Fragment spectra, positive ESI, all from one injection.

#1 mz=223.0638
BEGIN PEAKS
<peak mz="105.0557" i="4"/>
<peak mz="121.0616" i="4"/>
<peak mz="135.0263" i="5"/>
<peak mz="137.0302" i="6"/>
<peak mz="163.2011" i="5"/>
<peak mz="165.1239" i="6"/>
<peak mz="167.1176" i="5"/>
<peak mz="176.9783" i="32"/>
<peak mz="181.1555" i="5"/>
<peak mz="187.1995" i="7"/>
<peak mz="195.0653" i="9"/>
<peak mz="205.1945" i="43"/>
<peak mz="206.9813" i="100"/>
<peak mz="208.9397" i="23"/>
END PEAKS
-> Reads as siloxane background ion. This scan alone may not settle the call. (p = 0.93). Retention 7.2 min.

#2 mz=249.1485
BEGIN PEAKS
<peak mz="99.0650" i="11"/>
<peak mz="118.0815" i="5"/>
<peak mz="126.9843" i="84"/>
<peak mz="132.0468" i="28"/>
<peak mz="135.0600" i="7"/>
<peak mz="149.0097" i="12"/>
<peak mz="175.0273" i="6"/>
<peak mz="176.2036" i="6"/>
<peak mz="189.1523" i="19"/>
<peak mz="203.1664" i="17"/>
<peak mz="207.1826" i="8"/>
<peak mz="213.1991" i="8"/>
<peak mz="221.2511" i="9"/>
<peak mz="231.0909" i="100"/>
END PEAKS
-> Composition C15H21O3+; not identified further. This scan alone may not settle the call. Some main peaks are unassigned, so the spectrum may be mixed. Retention 7.2 min.

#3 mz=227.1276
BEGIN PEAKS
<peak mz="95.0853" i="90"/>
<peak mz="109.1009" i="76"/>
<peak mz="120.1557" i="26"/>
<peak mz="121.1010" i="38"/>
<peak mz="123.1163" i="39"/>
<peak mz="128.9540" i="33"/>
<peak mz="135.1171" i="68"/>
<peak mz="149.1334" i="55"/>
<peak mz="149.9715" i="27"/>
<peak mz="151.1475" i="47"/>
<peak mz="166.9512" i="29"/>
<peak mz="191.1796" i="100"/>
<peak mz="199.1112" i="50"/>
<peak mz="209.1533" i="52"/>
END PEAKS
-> Mass differences fit C5H8O4 to 95.0853. Ion formula probably C12H19O4+. This scan alone may not settle the call. Retention 8.3 min.

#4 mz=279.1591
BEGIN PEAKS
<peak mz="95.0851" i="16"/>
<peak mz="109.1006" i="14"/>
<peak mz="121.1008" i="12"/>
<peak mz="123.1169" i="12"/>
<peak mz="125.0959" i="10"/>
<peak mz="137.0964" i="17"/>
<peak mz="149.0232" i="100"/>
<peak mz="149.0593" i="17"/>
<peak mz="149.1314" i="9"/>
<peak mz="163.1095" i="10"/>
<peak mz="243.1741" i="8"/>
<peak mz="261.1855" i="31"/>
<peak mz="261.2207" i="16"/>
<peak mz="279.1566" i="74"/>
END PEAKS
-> Ion C16H23O4+, likely [M+H]+ of C16H22O4; structure open. (p = 0.86). Retention 8.5 min.
Chance of each structure for C16H22O4 [M+H]+: Dibutyl phthalate, CCCCOC(=O)c1ccccc1C(=O)OCCCC: 14%; Diisobutyl phthalate, CC(C)COC(=O)c1ccccc1C(=O)OCC(C)C: 4%; not listed: 82%

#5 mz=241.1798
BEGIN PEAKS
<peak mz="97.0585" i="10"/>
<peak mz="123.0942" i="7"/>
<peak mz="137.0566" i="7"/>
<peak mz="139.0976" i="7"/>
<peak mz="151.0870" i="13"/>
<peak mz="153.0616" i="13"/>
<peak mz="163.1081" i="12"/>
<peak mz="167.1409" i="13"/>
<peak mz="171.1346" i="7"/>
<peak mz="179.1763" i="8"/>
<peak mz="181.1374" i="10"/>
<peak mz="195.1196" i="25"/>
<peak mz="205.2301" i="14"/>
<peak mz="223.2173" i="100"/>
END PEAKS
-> Composition C14H25O3+; not identified further. This scan alone may not settle the call. Some main peaks are unassigned, so the spectrum may be mixed. Retention 8.6 min.

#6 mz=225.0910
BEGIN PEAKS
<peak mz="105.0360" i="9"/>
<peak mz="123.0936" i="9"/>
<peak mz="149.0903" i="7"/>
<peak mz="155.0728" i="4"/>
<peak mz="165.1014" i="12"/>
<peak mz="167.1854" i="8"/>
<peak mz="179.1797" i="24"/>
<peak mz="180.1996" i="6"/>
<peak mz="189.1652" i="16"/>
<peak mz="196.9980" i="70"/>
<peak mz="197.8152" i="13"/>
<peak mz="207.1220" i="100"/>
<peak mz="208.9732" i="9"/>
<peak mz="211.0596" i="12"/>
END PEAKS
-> Composition C15H13O2+; not identified further. This scan alone may not settle the call. Some main peaks are unassigned, so the spectrum may be mixed. Retention 8.6 min.

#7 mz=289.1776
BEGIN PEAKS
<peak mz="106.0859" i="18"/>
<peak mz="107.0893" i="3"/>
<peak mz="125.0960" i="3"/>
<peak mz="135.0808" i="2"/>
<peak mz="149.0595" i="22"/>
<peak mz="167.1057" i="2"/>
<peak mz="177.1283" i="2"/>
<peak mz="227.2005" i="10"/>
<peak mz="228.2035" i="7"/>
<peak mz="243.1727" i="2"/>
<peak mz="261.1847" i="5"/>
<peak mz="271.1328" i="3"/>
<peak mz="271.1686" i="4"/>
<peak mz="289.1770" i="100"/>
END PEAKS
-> Mass differences fit CH2O2 to 243.1727. Low-mass fragments fit 135.0808 C9H11O+, 125.0960 C8H13O+. Retention 8.8 min.

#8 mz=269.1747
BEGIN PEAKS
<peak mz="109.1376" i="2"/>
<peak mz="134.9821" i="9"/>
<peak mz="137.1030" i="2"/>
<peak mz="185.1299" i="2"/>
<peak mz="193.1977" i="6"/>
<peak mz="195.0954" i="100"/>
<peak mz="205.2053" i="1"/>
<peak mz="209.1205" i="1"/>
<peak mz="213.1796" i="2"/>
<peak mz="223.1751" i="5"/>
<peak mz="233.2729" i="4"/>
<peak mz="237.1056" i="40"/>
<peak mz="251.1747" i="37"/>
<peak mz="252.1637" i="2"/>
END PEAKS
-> Composition C15H25O4+; not identified further. This scan alone may not settle the call. Some main peaks are unassigned, so the spectrum may be mixed. Retention 9.0 min.

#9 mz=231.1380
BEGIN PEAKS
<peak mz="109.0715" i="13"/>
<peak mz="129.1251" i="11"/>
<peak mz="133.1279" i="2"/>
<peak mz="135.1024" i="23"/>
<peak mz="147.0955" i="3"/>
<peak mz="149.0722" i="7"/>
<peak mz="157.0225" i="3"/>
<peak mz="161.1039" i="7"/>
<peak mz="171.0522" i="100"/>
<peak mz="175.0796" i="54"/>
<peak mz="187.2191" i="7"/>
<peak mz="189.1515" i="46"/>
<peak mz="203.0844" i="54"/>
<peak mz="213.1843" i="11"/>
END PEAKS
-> Composition C15H19O2+; not identified further. This scan alone may not settle the call. Some main peaks are unassigned, so the spectrum may be mixed. Retention 9.1 min.

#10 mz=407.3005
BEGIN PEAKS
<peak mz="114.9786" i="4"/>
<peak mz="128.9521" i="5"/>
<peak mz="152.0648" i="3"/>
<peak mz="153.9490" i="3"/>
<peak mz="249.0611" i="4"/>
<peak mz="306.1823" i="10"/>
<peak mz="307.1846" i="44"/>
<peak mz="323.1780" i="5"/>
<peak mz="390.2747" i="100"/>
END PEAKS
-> Mass differences fit NH3 to 390.2747. Ion formula probably C22H39N4O3+. (p = 0.82). Retention 9.2 min.

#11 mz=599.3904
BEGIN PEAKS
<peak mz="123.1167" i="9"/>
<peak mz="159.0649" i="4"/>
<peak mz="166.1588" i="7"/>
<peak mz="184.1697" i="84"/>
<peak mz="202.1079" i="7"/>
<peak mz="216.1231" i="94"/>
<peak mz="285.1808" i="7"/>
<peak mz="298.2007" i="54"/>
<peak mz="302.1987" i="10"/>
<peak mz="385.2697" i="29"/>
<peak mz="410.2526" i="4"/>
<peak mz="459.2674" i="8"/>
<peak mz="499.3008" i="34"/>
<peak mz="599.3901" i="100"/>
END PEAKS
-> Low-mass fragments fit 166.1588 C11H20N+, 123.1167 C9H15+. Ranked ion formulas (unconfirmed): C31H55N2O9+ 0.49. Retention 9.4 min.

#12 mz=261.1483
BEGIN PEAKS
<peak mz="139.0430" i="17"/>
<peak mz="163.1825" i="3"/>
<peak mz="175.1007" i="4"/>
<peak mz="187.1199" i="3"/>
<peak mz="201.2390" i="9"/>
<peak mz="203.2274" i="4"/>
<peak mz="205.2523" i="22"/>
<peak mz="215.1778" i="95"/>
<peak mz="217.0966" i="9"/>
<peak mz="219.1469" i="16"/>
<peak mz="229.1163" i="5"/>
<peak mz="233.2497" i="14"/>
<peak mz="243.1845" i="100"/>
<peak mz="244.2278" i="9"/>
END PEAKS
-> Composition C16H21O3+; not identified further. This scan alone may not settle the call. Some main peaks are unassigned, so the spectrum may be mixed. Retention 9.6 min.

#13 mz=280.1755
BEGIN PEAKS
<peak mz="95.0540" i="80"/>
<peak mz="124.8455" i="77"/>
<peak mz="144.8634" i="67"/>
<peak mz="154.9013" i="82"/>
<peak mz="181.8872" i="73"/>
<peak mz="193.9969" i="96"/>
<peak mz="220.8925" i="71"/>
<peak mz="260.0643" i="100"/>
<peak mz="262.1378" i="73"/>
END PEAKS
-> Ion formula probably C12H26NO6+. Another ion of the same compound would help confirm this. Retention 9.6 min.

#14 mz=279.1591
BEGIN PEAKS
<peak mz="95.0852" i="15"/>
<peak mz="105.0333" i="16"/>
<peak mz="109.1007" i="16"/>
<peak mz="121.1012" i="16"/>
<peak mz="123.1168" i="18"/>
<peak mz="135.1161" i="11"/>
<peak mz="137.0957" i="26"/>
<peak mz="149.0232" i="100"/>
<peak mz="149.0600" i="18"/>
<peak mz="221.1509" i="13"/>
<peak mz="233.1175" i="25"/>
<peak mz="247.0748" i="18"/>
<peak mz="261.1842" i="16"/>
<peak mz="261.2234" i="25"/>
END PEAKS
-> Mass differences fit C2H6O to 233.1175. Ion C16H23O4+, likely [M+H]+ of C16H22O4; structure open. (p = 0.84). Retention 9.6 min.
Chance of each structure for C16H22O4 [M+H]+: Dibutyl phthalate, CCCCOC(=O)c1ccccc1C(=O)OCCCC: 10%; Octyl hydrogen phthalate, CCCCCCCCOC(=O)c1ccccc1C(=O)O: 4%; not listed: 86%

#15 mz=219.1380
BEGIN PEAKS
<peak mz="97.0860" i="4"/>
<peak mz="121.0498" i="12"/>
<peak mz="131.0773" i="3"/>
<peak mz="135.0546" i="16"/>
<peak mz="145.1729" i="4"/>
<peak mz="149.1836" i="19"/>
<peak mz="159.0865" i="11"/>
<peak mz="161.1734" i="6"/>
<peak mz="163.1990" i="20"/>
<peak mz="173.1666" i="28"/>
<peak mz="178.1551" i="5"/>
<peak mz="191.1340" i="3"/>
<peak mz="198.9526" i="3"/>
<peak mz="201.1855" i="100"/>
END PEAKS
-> Composition C14H19O2+; not identified further. This scan alone may not settle the call. Some main peaks are unassigned, so the spectrum may be mixed. Retention 9.7 min.

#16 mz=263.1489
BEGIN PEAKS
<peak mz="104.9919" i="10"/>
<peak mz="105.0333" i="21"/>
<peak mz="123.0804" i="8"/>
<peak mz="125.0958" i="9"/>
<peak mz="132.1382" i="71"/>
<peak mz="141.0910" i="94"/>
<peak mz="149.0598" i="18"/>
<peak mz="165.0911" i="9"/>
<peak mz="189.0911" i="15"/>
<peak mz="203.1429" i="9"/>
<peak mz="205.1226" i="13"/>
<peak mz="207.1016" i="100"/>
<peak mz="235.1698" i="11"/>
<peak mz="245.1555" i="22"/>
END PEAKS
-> Ion formula probably C12H23O6+. Another ion of the same compound would help confirm this. Retention 9.7 min.

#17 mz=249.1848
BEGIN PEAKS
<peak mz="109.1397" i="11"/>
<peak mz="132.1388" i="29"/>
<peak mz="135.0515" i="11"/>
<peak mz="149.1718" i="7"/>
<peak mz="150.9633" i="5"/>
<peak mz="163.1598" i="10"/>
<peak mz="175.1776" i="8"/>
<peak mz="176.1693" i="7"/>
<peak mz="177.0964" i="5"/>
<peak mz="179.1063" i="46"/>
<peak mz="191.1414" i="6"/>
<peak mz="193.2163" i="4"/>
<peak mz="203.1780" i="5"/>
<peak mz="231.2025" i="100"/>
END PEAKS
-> Composition C16H25O2+; not identified further. This scan alone may not settle the call. Some main peaks are unassigned, so the spectrum may be mixed. Retention 9.8 min.

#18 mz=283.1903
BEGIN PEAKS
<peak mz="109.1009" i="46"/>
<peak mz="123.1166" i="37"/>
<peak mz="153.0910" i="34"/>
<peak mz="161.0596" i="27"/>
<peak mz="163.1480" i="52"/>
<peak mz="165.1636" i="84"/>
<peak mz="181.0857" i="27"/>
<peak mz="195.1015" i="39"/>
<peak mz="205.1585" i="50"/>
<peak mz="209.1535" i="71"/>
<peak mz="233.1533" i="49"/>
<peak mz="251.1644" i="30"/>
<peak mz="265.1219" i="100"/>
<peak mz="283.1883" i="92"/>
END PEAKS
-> Mass differences fit CH4O to 251.1644. Low-mass fragments fit 165.1636 C12H21+, 163.1480 C12H19+, 123.1166 C9H15+, 109.1009 C8H13+. Retention 9.8 min.

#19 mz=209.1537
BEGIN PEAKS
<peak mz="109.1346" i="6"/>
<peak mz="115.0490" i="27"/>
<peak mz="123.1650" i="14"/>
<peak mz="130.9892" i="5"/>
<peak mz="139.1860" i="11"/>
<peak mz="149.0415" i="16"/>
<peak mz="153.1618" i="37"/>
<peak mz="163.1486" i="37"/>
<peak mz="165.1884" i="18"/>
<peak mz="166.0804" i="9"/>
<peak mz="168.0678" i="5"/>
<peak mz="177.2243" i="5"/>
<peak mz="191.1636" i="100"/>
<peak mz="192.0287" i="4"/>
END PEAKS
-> Mass differences fit CH2O2 to 163.1486. Composition C13H21O2+; not identified further. This scan alone may not settle the call. Some main peaks are unassigned, so the spectrum may be mixed. Retention 9.8 min.

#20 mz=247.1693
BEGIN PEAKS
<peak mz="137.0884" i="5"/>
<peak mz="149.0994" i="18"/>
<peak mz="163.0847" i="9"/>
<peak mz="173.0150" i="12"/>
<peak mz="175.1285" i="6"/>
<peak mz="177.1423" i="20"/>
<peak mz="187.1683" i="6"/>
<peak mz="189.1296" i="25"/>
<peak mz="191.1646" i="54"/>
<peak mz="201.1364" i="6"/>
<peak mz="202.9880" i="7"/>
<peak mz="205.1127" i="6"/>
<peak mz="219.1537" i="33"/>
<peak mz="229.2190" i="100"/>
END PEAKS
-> Composition C16H23O2+; not identified further. This scan alone may not settle the call. Some main peaks are unassigned, so the spectrum may be mixed. Retention 9.8 min.

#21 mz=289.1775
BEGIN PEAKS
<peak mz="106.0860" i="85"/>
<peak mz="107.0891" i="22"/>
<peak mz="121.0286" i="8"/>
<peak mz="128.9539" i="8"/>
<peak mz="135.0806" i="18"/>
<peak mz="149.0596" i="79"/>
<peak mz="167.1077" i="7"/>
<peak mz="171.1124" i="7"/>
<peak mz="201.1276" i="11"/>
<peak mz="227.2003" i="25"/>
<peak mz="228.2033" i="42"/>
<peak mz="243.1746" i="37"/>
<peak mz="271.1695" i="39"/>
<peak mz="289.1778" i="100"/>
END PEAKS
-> Low-mass fragments fit 135.0806 C9H11O+, 106.0860 C4H12NO2+. Retention 9.8 min.

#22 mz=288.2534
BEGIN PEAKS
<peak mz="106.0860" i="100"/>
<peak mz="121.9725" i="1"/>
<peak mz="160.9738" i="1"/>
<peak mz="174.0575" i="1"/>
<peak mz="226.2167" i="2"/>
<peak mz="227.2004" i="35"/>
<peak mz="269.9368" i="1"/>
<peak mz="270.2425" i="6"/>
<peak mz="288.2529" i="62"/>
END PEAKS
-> Tentatively Lauryl diethanolamide, CCCCCCCCCCCC(=O)N(CCO)CCO or a related isomer (C16H33NO3, [M+H]+). (p = 0.67). Retention 9.8 min.
Chance of each structure for C16H33NO3 [M+H]+: Lauryl diethanolamide, CCCCCCCCCCCC(=O)N(CCO)CCO: 67%; not listed: 33%

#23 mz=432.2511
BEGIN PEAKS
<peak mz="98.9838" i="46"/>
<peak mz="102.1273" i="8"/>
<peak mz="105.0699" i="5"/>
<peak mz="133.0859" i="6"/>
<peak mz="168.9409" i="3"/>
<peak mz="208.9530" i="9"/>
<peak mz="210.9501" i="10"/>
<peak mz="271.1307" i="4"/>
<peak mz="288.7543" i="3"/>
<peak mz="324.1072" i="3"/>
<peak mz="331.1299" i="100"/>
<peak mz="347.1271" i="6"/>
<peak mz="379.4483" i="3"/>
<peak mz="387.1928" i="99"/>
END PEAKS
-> Mass differences fit C2H7N to 387.1928. Low-mass fragments fit 133.0859 C6H13O3+, 105.0699 C8H9+, 102.1273 C6H16N+. Ranked ion formulas (unconfirmed): C21H39NO6P+ 0.45. Retention 9.9 min.

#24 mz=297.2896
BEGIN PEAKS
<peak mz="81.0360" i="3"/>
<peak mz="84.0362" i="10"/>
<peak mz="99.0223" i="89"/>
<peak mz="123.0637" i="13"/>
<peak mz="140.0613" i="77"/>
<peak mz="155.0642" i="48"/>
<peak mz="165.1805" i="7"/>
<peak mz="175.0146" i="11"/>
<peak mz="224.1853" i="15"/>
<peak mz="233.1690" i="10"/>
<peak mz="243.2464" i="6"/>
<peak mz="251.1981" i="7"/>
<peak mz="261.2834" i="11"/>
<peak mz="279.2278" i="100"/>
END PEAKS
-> Composition C18H37N2O+; not identified further. This scan alone may not settle the call. Some main peaks are unassigned, so the spectrum may be mixed. Retention 10.2 min.

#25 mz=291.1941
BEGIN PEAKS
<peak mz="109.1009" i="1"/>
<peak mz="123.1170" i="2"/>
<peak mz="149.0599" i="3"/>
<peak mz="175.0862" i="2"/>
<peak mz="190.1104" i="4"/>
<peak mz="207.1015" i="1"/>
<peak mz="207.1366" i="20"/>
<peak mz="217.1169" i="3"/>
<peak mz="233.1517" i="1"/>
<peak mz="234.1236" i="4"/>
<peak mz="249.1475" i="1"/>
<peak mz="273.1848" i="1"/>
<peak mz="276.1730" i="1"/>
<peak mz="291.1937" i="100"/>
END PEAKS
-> Low-mass fragments fit 123.1170 C9H15+, 109.1009 C8H13+. Retention 10.3 min.

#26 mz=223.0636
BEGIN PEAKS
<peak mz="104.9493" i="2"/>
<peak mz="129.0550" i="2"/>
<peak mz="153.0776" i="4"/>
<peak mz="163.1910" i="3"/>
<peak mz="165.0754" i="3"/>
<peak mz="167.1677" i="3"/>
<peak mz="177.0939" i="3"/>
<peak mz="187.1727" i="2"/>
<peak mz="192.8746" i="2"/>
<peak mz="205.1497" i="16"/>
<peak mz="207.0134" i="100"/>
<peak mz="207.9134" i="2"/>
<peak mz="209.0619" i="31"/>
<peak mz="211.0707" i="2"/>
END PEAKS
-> Reads as siloxane background ion. This scan alone may not settle the call. (p = 0.93). Retention 10.4 min.

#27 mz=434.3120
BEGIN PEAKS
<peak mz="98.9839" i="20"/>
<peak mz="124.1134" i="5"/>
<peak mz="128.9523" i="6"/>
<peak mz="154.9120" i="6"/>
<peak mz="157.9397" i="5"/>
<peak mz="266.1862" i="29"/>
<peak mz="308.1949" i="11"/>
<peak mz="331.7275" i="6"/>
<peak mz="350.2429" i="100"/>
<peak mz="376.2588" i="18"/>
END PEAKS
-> No confident match or formula. Retention 10.4 min.

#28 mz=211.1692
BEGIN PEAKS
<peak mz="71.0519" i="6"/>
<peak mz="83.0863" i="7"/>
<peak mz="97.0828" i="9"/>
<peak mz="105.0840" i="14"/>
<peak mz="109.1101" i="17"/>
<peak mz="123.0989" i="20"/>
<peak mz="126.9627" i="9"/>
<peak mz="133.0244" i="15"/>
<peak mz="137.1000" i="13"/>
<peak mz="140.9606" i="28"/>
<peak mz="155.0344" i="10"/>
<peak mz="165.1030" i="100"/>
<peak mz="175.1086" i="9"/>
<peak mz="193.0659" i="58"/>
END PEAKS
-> Composition C13H23O2+; not identified further. This scan alone may not settle the call. Some main peaks are unassigned, so the spectrum may be mixed. Retention 10.4 min.

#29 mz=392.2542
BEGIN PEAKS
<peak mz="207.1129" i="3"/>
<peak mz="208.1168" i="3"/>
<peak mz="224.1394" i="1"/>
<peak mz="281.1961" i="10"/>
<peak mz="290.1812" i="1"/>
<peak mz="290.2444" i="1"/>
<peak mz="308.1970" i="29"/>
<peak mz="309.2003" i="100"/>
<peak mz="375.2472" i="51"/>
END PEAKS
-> Composition C21H34N3O4+; not identified further. This scan alone may not settle the call. Some main peaks are unassigned, so the spectrum may be mixed. Retention 10.5 min.

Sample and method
Organism: Homo sapiens
Instrument: LTQ Orbitrap Velos
Study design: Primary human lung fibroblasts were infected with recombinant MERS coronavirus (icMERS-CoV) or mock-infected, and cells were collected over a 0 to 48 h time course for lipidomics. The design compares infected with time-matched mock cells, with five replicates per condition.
Treatment: icMERS-CoV infection
Time: 24 h
Material: primary lung fibroblasts
Method: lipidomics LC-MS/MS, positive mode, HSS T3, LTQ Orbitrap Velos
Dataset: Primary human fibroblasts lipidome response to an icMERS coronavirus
